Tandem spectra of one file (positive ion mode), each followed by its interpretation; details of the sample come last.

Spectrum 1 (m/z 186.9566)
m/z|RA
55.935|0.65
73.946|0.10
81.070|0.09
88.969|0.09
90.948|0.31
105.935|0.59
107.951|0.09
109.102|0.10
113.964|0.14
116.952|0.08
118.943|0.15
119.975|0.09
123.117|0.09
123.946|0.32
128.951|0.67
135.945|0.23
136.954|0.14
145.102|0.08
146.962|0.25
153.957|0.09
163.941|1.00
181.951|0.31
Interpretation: Likely inorganic or metal-containing ion. Confidence 0.80. Retention time: 6.4 min.

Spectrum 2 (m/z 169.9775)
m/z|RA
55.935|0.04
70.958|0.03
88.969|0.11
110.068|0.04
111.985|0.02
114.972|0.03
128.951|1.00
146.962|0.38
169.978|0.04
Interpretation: Likely inorganic or metal-containing ion. Confidence 0.80. Retention time: 6.4 min.

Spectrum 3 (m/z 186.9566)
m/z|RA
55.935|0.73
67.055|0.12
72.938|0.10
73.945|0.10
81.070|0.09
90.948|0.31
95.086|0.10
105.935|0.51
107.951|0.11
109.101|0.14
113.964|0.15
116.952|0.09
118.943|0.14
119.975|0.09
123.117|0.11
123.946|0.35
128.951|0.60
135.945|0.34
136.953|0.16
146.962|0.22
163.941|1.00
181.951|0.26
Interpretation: Likely inorganic or metal-containing ion. Confidence 0.80. Retention time: 6.3 min.

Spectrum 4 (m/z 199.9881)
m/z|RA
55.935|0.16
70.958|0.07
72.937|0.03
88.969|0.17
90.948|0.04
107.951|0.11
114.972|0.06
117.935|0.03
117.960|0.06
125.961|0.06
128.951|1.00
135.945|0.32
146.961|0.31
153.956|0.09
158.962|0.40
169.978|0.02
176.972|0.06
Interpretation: Likely inorganic or metal-containing ion. Confidence 0.80. Retention time: 6.3 min.

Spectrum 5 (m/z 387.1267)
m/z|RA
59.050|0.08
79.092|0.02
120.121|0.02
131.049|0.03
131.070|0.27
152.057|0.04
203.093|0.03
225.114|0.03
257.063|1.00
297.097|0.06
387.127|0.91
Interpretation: Best ion formula, uncertain: C15H24NaO10+. A better scan would help confirm this. Confidence 0.77. Retention time: 6.4 min.
Peak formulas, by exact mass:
- 387.127 = precursor
- 297.097 = C14H17O7+ loss of CH7NaO3
- 257.063 = C9H14NaO7+
- 131.070 = C6H11O3+
- 59.050 = C3H7O+
Structure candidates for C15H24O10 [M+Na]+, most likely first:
- 0.18 CC(O)C(=O)OC(C)C(=O)OCCCOC(=O)C(C)OC(=O)C(C)O
- 0.06 CC(COC(=O)C(C)OC(=O)C(C)O)OC(=O)C(C)OC(=O)C(C)O (in silico)
- 0.76 not listed

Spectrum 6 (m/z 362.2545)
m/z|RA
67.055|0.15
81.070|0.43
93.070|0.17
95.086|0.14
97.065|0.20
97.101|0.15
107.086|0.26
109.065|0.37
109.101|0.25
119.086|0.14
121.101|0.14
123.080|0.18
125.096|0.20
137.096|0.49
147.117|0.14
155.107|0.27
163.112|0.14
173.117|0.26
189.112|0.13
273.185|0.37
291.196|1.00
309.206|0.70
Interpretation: [M+NH4]+ of C18H32O6; a weak lead is delta14-9-PhytoF, CCC(O)C=CC(O)C1CC(O)C(CCCCCCCC(=O)O)O1 or something close to it. Confidence 0.58. Retention time: 6.4 min.
Peak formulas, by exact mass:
- 309.206 = C18H29O4+ loss of 2 H2O + NH3
- 291.196 = C18H27O3+ loss of H9NO3
- 273.185 = C18H25O2+ loss of H11NO4
- 189.112 = C9H17O4+
- 173.117 = C9H17O3+
- 163.112 = C11H15O+
- 155.107 = C9H15O2+
- 147.117 = C11H15+
- 137.096 = C9H13O+
- 125.096 = C8H13O+
- 123.080 = C8H11O+
- 119.086 = C9H11+
- 109.101 = C8H13+
- 109.065 = C7H9O+
- 107.086 = C8H11+
- 97.101 = C7H13+
- 97.065 = C6H9O+
- 95.086 = C7H11+
- 93.070 = C7H9+
- 81.070 = C6H9+
- 67.055 = C5H7+
Structure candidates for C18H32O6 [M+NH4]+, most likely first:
- 0.13 delta14-10-PhytoF, CCC(O)C=CC1OC(C(O)CCCCCCCC(=O)O)CC1O
- 0.09 delta14-9-PhytoF, CCC(O)C=CC(O)C1CC(O)C(CCCCCCCC(=O)O)O1
- 0.04 delta10-13-PhytoF, CCC1OC(C(O)C=CC(O)CCCCCCCC(=O)O)CC1O
- 0.04 FA 18:2+4O, CCC(O)C1CC(O)C(C=CC(O)CCCCCCCC(=O)O)O1
- 0.70 not listed

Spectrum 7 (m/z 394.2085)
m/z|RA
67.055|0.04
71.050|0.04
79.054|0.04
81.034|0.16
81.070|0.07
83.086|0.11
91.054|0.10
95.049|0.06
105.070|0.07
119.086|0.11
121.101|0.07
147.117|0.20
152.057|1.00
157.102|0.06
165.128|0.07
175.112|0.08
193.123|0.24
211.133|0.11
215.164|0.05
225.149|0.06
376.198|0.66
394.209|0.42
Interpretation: Best ion formula, uncertain: C18H28N5O5+. Confidence 0.65. Retention time: 6.3 min.
Peak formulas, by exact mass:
- 394.209 = precursor
- 376.198 = C18H26N5O4+ loss of H2O
- 225.149 = C13H21O3+
- 215.164 = C12H23O3+
- 211.133 = C12H19O3+
- 193.123 = C12H17O2+
- 175.112 = C12H15O+
- 165.128 = C11H17O+
- 157.102 = C12H13+
- 152.057 = C5H6N5O+
- 147.117 = C11H15+
- 119.086 = C9H11+
- 105.070 = C8H9+
- 95.049 = C6H7O+
- 91.054 = C7H7+
- 83.086 = C6H11+
- 81.070 = C6H9+
- 81.034 = C5H5O+
- 71.050 = C4H7O+
- 67.055 = C5H7+

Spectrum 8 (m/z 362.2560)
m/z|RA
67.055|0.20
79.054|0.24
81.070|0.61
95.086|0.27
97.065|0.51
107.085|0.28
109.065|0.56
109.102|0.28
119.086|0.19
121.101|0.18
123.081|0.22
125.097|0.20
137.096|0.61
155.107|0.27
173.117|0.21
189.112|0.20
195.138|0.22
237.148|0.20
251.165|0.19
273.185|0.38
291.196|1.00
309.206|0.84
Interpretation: [M+NH4]+ of C18H32O6; a weak lead is delta14-9-PhytoF, CCC(O)C=CC(O)C1CC(O)C(CCCCCCCC(=O)O)O1 or something close to it. Confidence 0.57. Retention time: 6.3 min.
Peak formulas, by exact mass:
- 309.206 = C18H29O4+ loss of 2 H2O + NH3
- 291.196 = C18H27O3+ loss of H9NO3
- 273.185 = C18H25O2+ loss of H11NO4
- 251.165 = C15H23O3+
- 195.138 = C12H19O2+
- 189.112 = C9H17O4+
- 173.117 = C9H17O3+
- 155.107 = C9H15O2+
- 137.096 = C9H13O+
- 125.097 = C8H13O+
- 123.081 = C8H11O+
- 119.086 = C9H11+
- 109.102 = C8H13+
- 109.065 = C7H9O+
- 107.085 = C8H11+
- 97.065 = C6H9O+
- 95.086 = C7H11+
- 81.070 = C6H9+
- 79.054 = C6H7+
- 67.055 = C5H7+
Structure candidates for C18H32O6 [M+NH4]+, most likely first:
- 0.13 delta14-10-PhytoF, CCC(O)C=CC1OC(C(O)CCCCCCCC(=O)O)CC1O
- 0.09 delta14-9-PhytoF, CCC(O)C=CC(O)C1CC(O)C(CCCCCCCC(=O)O)O1
- 0.04 delta10-13-PhytoF, CCC1OC(C(O)C=CC(O)CCCCCCCC(=O)O)CC1O
- 0.04 FA 18:2+4O, CCC(O)C1CC(O)C(C=CC(O)CCCCCCCC(=O)O)O1
- 0.70 not listed

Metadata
MS platform: Q Exactive
Sample: method: reverse phase C18, positive ESI, Q Exactive; material: Pickles; extract: methanol-water 1:1
Data set: Burger ingredients common human diet
Accession: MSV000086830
